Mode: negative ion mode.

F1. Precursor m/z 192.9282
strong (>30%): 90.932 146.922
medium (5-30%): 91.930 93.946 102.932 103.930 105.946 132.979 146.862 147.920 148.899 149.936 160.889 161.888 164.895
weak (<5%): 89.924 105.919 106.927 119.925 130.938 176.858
Likely inorganic or metal-containing ion. Estimated probability 0.80. It comes off at 1600 s. Energy setting: 21.5.

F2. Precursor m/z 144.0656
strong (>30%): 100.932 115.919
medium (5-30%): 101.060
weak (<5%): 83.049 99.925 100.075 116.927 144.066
Likely inorganic or metal-containing ion. Estimated probability 0.80. It comes off at 1600 s. Energy setting: 21.5.

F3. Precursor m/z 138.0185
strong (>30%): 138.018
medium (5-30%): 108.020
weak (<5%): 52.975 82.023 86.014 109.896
Likely inorganic or metal-containing ion. This scan alone may not settle the call. Estimated probability 0.78. It comes off at 1600 s. Energy setting: 21.5.

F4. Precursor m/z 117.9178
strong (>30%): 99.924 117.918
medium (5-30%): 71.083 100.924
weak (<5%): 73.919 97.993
Likely inorganic or metal-containing ion. This scan alone may not settle the call. Estimated probability 0.78. The spectrum may be mixed. It comes off at 1597 s. Energy setting: 21.5.

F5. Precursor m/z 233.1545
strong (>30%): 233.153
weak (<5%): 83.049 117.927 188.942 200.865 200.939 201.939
Likely inorganic or metal-containing ion. This scan alone may not settle the call. Estimated probability 0.78. It comes off at 1598 s. Energy setting: 21.5.

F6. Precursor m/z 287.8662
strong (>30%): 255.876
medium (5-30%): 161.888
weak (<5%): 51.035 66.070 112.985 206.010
Likely inorganic or metal-containing ion. This scan alone may not settle the call. Estimated probability 0.78. It comes off at 1600 s. Energy setting: 21.5.

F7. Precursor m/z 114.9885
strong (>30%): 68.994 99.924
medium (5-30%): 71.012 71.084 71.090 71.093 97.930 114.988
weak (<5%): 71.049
Likely inorganic or metal-containing ion. This scan alone may not settle the call. Estimated probability 0.78. The spectrum may be mixed. It comes off at 1599 s. Energy setting: 21.5.

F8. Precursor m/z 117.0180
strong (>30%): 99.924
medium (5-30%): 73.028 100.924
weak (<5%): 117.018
Likely inorganic or metal-containing ion. Estimated probability 0.80. The spectrum may be mixed. It comes off at 1598 s. Energy setting: 21.5.

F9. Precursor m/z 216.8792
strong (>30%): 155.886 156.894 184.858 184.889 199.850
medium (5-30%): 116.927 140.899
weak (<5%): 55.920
Likely inorganic or metal-containing ion. Estimated probability 0.80. It comes off at 1598 s. Energy setting: 21.5.

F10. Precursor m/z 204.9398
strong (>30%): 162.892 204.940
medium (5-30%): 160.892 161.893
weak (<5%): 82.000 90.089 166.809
Likely inorganic or metal-containing ion. This scan alone may not settle the call. Estimated probability 0.78. It comes off at 1599 s. Energy setting: 21.5.

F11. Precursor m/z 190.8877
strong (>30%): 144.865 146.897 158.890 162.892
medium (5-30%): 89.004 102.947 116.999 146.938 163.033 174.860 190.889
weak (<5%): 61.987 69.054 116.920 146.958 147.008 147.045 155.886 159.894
Likely inorganic or metal-containing ion. Estimated probability 0.80. The spectrum may be mixed. It comes off at 1600 s. Energy setting: 21.5.

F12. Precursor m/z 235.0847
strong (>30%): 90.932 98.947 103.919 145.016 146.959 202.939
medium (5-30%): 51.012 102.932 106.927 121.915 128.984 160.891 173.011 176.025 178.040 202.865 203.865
Likely inorganic or metal-containing ion. This scan alone may not settle the call. Estimated probability 0.78. It comes off at 1598 s. Energy setting: 21.5.

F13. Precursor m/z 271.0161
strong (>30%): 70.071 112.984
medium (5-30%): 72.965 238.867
Likely inorganic or metal-containing ion. Estimated probability 0.80. It comes off at 1598 s. Energy setting: 21.5.

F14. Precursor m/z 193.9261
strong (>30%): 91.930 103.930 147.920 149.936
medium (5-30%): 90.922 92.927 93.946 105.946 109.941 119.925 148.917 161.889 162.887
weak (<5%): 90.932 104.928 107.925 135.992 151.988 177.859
Likely inorganic or metal-containing ion. Estimated probability 0.80. It comes off at 1599 s. Energy setting: 21.5.

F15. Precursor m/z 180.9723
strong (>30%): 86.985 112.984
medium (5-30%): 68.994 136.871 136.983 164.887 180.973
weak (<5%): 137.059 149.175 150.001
Likely inorganic or metal-containing ion. Estimated probability 0.80. The spectrum may be mixed. It comes off at 1600 s. Energy setting: 21.5.

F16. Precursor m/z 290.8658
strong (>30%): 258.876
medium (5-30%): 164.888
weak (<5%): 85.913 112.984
Likely inorganic or metal-containing ion. This scan alone may not settle the call. Estimated probability 0.78. It comes off at 1600 s. Energy setting: 21.5.

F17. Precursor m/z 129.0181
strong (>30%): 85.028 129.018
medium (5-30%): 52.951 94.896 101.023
Likely inorganic or metal-containing ion. This scan alone may not settle the call. Estimated probability 0.78. The spectrum may be mixed. It comes off at 1599 s. Energy setting: 21.5.

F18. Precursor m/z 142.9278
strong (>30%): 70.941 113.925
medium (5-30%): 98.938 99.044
Likely inorganic or metal-containing ion. Estimated probability 0.65. The spectrum may be mixed. It comes off at 1599 s. Energy setting: 21.5.

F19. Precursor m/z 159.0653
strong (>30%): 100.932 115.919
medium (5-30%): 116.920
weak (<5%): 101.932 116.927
Likely inorganic or metal-containing ion. Estimated probability 0.80. The spectrum may be mixed. It comes off at 1599 s. Energy setting: 21.5.

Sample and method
Sample origin: Solanum lycopersicum
MS platform: Thermo Q Exactive Plus Orbitrap
Study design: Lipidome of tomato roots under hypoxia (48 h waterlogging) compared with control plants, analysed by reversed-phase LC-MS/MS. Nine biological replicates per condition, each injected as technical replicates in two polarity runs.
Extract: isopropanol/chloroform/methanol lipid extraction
Method: C30 reversed phase, negative mode
Strain: Moneymaker
Treatment: hypoxia (48 h waterlogging)
Material: roots
Study: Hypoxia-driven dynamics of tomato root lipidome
